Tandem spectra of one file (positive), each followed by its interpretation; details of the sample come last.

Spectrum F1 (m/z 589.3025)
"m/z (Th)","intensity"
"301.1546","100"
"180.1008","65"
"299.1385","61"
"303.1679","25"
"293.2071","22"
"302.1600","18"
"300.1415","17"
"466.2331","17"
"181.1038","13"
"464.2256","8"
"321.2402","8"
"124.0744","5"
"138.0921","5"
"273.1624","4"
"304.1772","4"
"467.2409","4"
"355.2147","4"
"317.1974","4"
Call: Ion C33H41N4O6+, likely [M+H]+ of C33H40N4O6; structure open. Likely class: Tetrapyrroles and derivatives. It comes off at 9.6 min.
Peak formulas, by exact mass: 180.1008 C10H14NO2+; 273.1624 C21H21+; 293.2071 C13H29N2O5+; 299.1385 C17H19N2O3+; 301.1546 C17H21N2O3+; 303.1679 C17H23N2O3+; 355.2147 C25H27N2+; 466.2331 C26H32N3O5+

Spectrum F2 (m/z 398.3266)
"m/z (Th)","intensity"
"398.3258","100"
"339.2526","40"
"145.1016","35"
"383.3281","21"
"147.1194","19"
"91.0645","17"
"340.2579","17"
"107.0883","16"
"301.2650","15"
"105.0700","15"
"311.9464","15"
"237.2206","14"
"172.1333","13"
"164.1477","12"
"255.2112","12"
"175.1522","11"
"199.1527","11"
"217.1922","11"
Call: Tentative composition C23H44NO4+. It comes off at 8.9 min.

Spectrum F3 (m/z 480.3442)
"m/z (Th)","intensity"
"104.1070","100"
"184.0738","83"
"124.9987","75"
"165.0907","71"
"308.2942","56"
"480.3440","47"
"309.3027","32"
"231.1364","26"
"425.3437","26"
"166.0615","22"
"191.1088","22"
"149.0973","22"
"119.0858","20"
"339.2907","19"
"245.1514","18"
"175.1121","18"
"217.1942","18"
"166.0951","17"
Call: Tentative composition C24H51NO6P+. Likely class: Glycerophospholipids. It comes off at 9.5 min.
Peak formulas, by exact mass: 104.1070 C5H14NO+; 119.0858 C9H11+; 124.9987 C2H6O4P+; 165.0907 C10H13O2+; 166.0615 C5H13NO3P+; 175.1121 C12H15O+; 184.0738 C5H15NO4P+; 217.1942 C16H25+; 231.1364 C15H19O2+; 245.1514 C16H21O2+; 308.2942 C20H38NO+; 480.3440 C24H51NO6P+ (precursor)

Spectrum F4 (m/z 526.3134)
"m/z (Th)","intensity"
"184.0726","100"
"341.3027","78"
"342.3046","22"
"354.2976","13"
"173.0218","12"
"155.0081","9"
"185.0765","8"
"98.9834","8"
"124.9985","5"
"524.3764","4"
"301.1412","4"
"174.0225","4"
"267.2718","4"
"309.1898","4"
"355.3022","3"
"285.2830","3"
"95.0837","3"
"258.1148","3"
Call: Tentatively the lipid LPS 18:0 (C24H48NO9P, [M+H]+). It comes off at 10.0 min.
Peak formulas, by exact mass: 98.9834 H4O4P+; 124.9985 C2H6O4P+; 184.0726 C5H15NO4P+; 341.3027 C21H41O3+; 354.2976 C21H40NO3+

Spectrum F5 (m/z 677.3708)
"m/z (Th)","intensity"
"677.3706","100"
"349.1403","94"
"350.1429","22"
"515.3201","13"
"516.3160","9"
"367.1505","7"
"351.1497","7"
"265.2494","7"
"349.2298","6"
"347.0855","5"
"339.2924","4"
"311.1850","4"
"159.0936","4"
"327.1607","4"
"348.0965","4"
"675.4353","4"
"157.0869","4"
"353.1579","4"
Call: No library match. Formula candidates: C35H60NaO7P2+, score 0.09. Mass differences fit C6H10O5 to 515.3201. It comes off at 9.0 min.

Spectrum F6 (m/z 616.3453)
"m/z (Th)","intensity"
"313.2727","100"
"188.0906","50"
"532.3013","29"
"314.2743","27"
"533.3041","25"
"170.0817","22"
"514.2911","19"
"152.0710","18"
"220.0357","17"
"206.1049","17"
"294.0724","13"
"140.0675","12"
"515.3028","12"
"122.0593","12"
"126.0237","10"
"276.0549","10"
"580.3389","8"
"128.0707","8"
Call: Ion C27H55NO12P+, likely [M+H]+ of C27H54NO12P; structure open. Likely class: Glycerophospholipids. It comes off at 8.8 min.
Peak formulas, by exact mass: 122.0593 C7H8NO+; 128.0707 C6H10NO2+; 152.0710 C8H10NO2+; 170.0817 C8H12NO3+; 188.0906 C8H14NO4+; 220.0357 C7H11NO5P+; 294.0724 C10H17NO7P+; 313.2727 C19H37O3+; 514.2911 C26H45NO7P+; 532.3013 C26H47NO8P+; 533.3041 C23H50O11P+
Possible structures for C27H54NO12P [M+H]+ (probability): CCCCCCCCCCCCCCCC(=O)OCC(O)COP(=O)(O)OCCNCC1(O)OCC(O)C(O)C1O, p=0.41; CCCCCCCCCCCCCCCC(=O)OC(CO)COP(=O)(O)OCCNCC1(O)OCC(O)C(O)C1O, p=0.13; none of these, p=0.46

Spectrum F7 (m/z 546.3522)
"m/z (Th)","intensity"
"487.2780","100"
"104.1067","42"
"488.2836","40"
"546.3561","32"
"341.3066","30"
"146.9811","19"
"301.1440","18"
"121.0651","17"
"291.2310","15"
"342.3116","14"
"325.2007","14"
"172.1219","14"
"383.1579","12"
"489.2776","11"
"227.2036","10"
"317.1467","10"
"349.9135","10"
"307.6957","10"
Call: Tentatively the lipid LPC 18:0 (C26H54NO7P, [M+Na]+). It comes off at 10.1 min.
Peak formulas, by exact mass: 104.1067 C5H14NO+; 121.0651 C8H9O+; 146.9811 C2H5NaO4P+; 291.2310 C19H31O2+; 317.1467 C13H27NaO5P+; 341.3066 C24H39N+•; 487.2780 C23H45NaO7P+; 546.3561 C26H54NNaO7P+ (precursor)

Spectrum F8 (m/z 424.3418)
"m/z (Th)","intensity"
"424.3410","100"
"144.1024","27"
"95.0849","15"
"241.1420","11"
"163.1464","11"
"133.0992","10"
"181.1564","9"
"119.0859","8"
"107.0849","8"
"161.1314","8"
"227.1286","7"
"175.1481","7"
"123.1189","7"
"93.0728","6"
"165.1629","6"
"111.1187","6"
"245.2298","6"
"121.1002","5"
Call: Tentative composition C25H46NO4+. This scan alone may not settle the call. It comes off at 9.2 min.

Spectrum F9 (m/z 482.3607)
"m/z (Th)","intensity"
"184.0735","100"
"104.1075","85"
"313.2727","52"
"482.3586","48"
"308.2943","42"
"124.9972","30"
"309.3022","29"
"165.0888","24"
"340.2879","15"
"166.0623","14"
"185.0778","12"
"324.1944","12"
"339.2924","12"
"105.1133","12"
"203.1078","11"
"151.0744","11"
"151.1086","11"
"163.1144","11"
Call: Probably LPC O-16:0, C24H52NO6P, as [M+H]+. This scan alone may not settle the call. It comes off at 9.4 min.
Peak formulas, by exact mass: 104.1075 C5H14NO+; 151.0744 C9H11O2+; 166.0623 C5H13NO3P+; 184.0735 C5H15NO4P+; 313.2727 C19H37O3+; 324.1944 C14H31NO5P+; 482.3586 C24H53NO6P+ (precursor)

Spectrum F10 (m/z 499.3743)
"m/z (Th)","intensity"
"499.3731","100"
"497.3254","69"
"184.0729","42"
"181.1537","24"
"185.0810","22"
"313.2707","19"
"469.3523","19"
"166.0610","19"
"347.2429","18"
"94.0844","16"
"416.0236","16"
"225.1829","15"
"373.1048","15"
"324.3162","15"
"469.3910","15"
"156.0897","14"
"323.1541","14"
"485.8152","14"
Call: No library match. No confident formula. It comes off at 9.6 min.

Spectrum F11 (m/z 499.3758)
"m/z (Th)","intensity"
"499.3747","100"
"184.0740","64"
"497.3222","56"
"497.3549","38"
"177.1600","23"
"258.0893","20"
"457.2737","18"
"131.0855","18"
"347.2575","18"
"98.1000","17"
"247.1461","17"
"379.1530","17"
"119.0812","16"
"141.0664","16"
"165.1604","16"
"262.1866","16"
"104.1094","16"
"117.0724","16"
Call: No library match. No confident formula. By mass alone: 131.0855 C10H11+, 119.0812 C4H11N2O2+. It comes off at 9.7 min.

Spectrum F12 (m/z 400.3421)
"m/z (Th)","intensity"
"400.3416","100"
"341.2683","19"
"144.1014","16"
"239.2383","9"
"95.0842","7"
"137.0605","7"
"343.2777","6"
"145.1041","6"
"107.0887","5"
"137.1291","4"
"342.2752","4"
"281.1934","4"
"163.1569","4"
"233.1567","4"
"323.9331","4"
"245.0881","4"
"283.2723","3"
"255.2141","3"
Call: Composition C23H46NO4+; not identified further. It comes off at 9.6 min.

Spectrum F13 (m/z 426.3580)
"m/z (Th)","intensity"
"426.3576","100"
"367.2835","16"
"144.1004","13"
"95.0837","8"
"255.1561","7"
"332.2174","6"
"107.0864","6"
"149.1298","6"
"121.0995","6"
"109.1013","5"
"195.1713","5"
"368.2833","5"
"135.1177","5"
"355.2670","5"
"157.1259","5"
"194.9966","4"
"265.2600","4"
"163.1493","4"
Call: Tentative composition C25H48NO4+. It comes off at 9.8 min.

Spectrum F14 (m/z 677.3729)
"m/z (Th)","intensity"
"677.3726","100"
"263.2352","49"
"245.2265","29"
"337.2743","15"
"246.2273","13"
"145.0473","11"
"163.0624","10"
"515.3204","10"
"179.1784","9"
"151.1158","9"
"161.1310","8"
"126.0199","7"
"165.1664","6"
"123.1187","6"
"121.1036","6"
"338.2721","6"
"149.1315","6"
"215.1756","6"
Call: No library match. No confident formula. Mass differences fit C6H10O5 to 515.3204. By mass alone: 149.1315 C11H17+. It comes off at 8.8 min.

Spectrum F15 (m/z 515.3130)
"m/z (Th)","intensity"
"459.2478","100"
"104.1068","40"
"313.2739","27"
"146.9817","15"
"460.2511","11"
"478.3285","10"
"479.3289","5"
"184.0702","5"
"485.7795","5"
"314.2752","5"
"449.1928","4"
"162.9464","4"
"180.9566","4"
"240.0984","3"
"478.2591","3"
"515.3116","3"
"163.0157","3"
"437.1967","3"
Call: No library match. No confident formula. Mass differences fit C4H8 to 459.2478. By mass alone: 104.1068 C5H14NO+. It comes off at 9.1 min.

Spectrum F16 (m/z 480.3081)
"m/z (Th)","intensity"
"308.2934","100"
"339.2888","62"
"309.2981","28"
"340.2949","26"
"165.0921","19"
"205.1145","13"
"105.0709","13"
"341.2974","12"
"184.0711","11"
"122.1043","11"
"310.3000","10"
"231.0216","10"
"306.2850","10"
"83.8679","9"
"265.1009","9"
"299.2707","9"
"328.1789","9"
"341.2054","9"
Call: Tentative composition C23H47NO7P+. Likely class: Glycerophospholipids. It comes off at 9.3 min.
Peak formulas, by exact mass: 299.2707 C22H35+; 308.2934 C20H38NO+; 339.2888 C21H39O3+

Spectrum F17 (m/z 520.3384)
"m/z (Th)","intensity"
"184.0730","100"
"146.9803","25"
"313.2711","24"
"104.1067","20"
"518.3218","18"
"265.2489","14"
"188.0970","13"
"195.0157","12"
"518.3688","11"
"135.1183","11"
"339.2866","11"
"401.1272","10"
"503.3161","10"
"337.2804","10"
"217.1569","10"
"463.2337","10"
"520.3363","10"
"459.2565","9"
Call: Tentatively the lipid LPC 18:2 (C26H50NO7P, [M+H]+). It comes off at 9.0 min.
Peak formulas, by exact mass: 104.1067 C5H14NO+; 184.0730 C5H15NO4P+; 217.1569 C15H21O+; 313.2711 C19H37O3+; 339.2866 C21H39O3+; 520.3363 C26H51NO7P+ (precursor)

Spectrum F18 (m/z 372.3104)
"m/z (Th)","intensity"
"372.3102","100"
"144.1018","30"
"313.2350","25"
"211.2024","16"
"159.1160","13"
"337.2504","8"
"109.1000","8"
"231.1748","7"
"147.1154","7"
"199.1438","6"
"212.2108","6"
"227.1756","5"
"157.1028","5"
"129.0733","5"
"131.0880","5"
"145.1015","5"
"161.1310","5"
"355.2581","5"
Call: Composition C21H42NO4+; not identified further. It comes off at 8.6 min.

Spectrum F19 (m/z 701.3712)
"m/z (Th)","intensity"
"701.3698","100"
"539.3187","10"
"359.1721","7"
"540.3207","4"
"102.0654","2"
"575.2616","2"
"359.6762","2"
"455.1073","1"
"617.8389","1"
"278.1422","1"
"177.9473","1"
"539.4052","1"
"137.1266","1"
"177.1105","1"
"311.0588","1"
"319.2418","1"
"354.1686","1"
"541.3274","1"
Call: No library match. No confident formula. Mass differences fit C6H10O5 to 539.3187. By mass alone: 102.0654 C3H8N3O+. It comes off at 8.7 min.

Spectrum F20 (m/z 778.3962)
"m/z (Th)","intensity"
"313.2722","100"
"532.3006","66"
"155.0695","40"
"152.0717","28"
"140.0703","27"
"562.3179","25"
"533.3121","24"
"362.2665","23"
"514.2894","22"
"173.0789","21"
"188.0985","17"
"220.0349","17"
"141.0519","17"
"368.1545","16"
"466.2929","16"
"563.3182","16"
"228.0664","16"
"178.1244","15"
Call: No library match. No confident formula. It comes off at 8.6 min.

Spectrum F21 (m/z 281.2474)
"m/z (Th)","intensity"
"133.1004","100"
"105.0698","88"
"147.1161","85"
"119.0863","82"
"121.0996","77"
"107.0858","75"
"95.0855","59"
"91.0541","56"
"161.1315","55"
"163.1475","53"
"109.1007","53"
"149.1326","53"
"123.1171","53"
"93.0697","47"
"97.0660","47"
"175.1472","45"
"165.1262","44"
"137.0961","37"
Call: Composition C18H33O2+; not identified further. Likely class: Fatty Acyls. This scan alone may not settle the call. It comes off at 9.6 min.
Peak formulas, by exact mass: 91.0541 C7H7+; 93.0697 C7H9+; 95.0855 C7H11+; 105.0698 C8H9+; 107.0858 C8H11+; 109.1007 C8H13+; 123.1171 C9H15+; 133.1004 C10H13+; 137.0961 C9H13O+; 147.1161 C11H15+; 149.1326 C11H17+; 163.1475 C12H19+; 165.1262 C11H17O+

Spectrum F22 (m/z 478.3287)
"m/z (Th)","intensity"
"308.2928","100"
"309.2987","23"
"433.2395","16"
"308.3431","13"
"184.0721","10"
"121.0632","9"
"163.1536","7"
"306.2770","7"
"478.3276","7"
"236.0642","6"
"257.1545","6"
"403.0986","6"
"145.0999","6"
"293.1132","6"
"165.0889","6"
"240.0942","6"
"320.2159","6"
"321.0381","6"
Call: [M+Na]+ of C29H45NO3; a weak lead is O-Acetylsolasodine, CC(=O)OC1CCC2(C)C(=CCC3C2CCC2(C)C3CC3OC4(CCC(C)CN4)C(C)C32)C1 or something close to it. It comes off at 9.2 min.
Peak formulas, by exact mass: 145.0999 C11H13+; 165.0889 C8H14NaO2+; 184.0721 C10H11NNaO+; 293.1132 C17H18NaO3+; 478.3276 C29H45NNaO3+ (precursor)
Possible structures for C29H45NO3 [M+Na]+ (probability): O-Acetylsolasodine, CC(=O)OC1CCC2(C)C(=CCC3C2CCC2(C)C3CC3OC4(CCC(C)CN4)C(C)C32)C1, p=0.34; N-Acetylsolasodine, CC(=O)N1CC(C)CCC12OC1CC3C4CC=C5CC(O)CCC5(C)C4CCC3(C)C1C2C, p=0.06; CC(=O)NCC(C)CCC1=C(C)C2C(CC3C4CC=C5CC(O)CCC5(C)C4CCC32C)O1, p=0.05; none of these, p=0.55

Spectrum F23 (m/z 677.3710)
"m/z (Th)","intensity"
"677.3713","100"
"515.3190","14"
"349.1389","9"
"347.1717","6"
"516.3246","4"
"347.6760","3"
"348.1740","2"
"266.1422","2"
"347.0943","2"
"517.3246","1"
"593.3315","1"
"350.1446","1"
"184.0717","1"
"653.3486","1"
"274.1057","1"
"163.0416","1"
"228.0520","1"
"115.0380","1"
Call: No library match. No confident formula. Mass differences fit C6H10O5 to 515.3190. By mass alone: 115.0380 C5H7O3+. It comes off at 9.0 min.

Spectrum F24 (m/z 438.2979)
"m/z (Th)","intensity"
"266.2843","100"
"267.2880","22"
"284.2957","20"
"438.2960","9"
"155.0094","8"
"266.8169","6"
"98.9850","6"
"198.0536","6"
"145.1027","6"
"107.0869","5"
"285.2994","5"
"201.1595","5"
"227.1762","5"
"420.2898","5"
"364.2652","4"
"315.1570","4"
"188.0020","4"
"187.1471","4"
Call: Tentatively the lipid LPE O-16:1 (C21H44NO6P, [M+H]+). This scan alone may not settle the call. It comes off at 9.3 min.
Peak formulas, by exact mass: 155.0094 C3H8O5P+; 266.2843 C18H36N+; 284.2957 C18H38NO+; 438.2960 C21H45NO6P+ (precursor)

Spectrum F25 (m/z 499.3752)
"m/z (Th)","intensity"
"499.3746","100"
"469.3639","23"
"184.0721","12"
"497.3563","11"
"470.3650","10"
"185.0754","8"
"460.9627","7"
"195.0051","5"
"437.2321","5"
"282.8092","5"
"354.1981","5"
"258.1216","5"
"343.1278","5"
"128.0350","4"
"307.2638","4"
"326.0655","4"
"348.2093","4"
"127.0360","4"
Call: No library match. No confident formula. Mass differences fit CH2O to 469.3639. It comes off at 9.8 min.

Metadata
Listed for the study as a whole: Homo sapiens, Rattus norvegicus
MS platform: maXis
Preparation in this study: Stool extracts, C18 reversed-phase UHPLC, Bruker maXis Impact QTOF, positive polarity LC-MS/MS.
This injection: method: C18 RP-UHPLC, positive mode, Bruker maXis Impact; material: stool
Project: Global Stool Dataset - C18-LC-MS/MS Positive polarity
